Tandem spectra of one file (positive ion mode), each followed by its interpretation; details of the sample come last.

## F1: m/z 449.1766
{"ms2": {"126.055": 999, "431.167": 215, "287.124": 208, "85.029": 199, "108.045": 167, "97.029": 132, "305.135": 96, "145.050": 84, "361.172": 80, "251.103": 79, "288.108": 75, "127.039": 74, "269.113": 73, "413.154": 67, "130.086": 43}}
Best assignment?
Best ion formula, uncertain: C18H29N2O11+. Estimated probability 0.82. Observed at 3.2 min.
Peak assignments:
431.167 = C18H27N2O10+ (loss of H2O)
305.135 = C12H21N2O7+ (loss of C6H8O4)
287.124 = C12H19N2O6+ (loss of C6H10O5)
145.050 = C6H9O4+
130.086 = C6H12NO2+
127.039 = C6H7O3+
126.055 = C6H8NO2+
108.045 = C6H6NO+
97.029 = C5H5O2+
85.029 = C4H5O2+

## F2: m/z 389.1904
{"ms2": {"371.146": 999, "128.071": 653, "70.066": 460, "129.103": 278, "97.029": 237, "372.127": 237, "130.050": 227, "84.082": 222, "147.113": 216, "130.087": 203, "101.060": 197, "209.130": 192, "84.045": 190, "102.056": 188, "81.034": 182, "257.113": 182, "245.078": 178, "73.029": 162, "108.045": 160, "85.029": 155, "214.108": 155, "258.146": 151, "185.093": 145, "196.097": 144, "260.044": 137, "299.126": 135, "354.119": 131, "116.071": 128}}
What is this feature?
Fragments with one fitting formula: 147.113 C6H15N2O2+, 130.087 C6H12NO2+, 130.050 C5H8NO3+, 129.103 C6H13N2O+, 128.071 C6H10NO2+, 116.071 C5H10NO2+, 108.045 C6H6NO+, 102.056 C4H8NO2+, 101.060 C5H9O2+, 97.029 C5H5O2+, 85.029 C4H5O2+, 84.082 C5H10N+, 84.045 C4H6NO+, 81.034 C5H5O+, 73.029 C3H5O2+, 70.066 C4H8N+. Observed at 3.1 min.

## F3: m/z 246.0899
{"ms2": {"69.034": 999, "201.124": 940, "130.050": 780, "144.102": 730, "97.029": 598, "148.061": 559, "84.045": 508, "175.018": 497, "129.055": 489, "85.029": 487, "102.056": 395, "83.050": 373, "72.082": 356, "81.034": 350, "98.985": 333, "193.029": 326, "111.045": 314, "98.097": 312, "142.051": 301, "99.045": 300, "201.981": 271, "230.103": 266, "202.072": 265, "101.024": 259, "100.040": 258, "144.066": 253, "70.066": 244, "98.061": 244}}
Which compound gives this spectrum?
Fragments with one fitting formula: 144.102 C7H14NO2+, 144.066 C6H10NO3+, 142.051 C6H8NO3+, 130.050 C5H8NO3+, 129.055 C6H9O3+, 111.045 C6H7O2+, 102.056 C4H8NO2+, 101.024 C4H5O3+, 99.045 C5H7O2+, 98.097 C6H12N+, 98.061 C5H8NO+, 97.029 C5H5O2+, 85.029 C4H5O2+, 84.045 C4H6NO+, 83.050 C5H7O+, 81.034 C5H5O+. Observed at 3.1 min.

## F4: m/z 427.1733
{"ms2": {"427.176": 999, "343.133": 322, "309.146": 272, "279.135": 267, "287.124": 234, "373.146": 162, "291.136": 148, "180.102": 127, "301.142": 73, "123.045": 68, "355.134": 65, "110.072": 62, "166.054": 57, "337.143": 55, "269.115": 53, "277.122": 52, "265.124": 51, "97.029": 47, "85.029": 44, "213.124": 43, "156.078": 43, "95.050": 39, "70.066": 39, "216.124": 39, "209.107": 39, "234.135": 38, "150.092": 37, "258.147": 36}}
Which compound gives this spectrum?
Probably not a sample metabolite as such: calcium adduct ion, CaC16H32N2O7Na+. Estimated probability 0.58. Observed at 3.1 min.

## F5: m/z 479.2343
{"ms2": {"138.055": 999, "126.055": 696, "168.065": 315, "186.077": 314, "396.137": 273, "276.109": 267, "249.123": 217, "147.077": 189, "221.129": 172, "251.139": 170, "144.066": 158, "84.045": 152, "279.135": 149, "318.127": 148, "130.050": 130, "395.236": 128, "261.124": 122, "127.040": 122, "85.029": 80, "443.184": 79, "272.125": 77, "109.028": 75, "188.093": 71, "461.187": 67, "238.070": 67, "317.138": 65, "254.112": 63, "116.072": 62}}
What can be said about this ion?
Best ion formula, uncertain: C19H35N4O10+. Estimated probability 0.55. Observed at 3.1 min.
Peak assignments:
276.109 = C11H18NO7+
272.125 = C11H18N3O5+
261.124 = C14H17N2O3+
251.139 = C13H19N2O3+
221.129 = C12H17N2O2+
188.093 = C8H14NO4+
186.077 = C8H12NO4+
168.065 = C8H10NO3+
147.077 = C5H11N2O3+
144.066 = C6H10NO3+
138.055 = C7H8NO2+
130.050 = C5H8NO3+
127.040 = C6H7O3+
126.055 = C6H8NO2+
109.028 = C6H5O2+
85.029 = C4H5O2+
84.045 = C4H6NO+

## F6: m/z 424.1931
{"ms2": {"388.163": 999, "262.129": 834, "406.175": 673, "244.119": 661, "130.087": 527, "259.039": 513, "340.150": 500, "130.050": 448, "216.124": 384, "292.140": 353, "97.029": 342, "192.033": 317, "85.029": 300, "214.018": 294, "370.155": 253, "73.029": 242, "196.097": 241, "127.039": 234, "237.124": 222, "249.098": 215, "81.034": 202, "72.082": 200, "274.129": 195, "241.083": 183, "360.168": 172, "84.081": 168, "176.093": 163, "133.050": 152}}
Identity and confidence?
Fragments with one fitting formula: 133.050 C5H9O4+, 130.087 C6H12NO2+, 130.050 C5H8NO3+, 127.039 C6H7O3+, 97.029 C5H5O2+, 85.029 C4H5O2+, 84.081 C5H10N+, 81.034 C5H5O+, 73.029 C3H5O2+. Observed at 3.1 min.

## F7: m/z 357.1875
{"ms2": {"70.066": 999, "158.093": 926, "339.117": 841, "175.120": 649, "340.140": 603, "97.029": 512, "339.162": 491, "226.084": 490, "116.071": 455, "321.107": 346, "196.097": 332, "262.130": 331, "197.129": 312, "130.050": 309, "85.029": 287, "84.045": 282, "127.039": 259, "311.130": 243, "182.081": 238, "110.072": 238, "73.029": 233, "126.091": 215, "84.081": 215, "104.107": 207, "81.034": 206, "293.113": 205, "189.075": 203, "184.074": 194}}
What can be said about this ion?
Fragments with one fitting formula: 158.093 C6H12N3O2+, 127.039 C6H7O3+, 126.091 C7H12NO+, 116.071 C5H10NO2+, 110.072 C5H8N3+, 104.107 C5H14NO+, 97.029 C5H5O2+, 85.029 C4H5O2+, 84.081 C5H10N+, 84.045 C4H6NO+, 81.034 C5H5O+, 73.029 C3H5O2+, 70.066 C4H8N+. Observed at 3.1 min.

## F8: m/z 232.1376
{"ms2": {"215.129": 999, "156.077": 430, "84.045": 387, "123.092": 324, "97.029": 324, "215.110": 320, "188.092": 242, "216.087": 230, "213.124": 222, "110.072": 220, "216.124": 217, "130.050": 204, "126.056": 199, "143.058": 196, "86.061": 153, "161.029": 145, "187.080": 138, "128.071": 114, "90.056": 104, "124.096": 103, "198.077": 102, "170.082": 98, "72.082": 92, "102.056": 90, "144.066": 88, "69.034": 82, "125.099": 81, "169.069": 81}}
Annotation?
Losses from the precursor: C2H7N to 187.080. Fragments with one fitting formula: 128.071 C6H10NO2+, 102.056 C4H8NO2+, 90.056 C3H8NO2+, 86.061 C4H8NO+, 84.045 C4H6NO+, 72.082 C4H10N+, 69.034 C4H5O+. Observed at 3.1 min.

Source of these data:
Source given for the study: cereal vinegar sediment (food)
Acquired on: Q Exactive HF-X
Material: cereal vinegar sediment
Extract: 80% methanol
Method: positive mode, HSS T3, Q Exactive HF-X
Title: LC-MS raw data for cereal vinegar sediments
Tags: cereal vinegar sediment, LC-MS
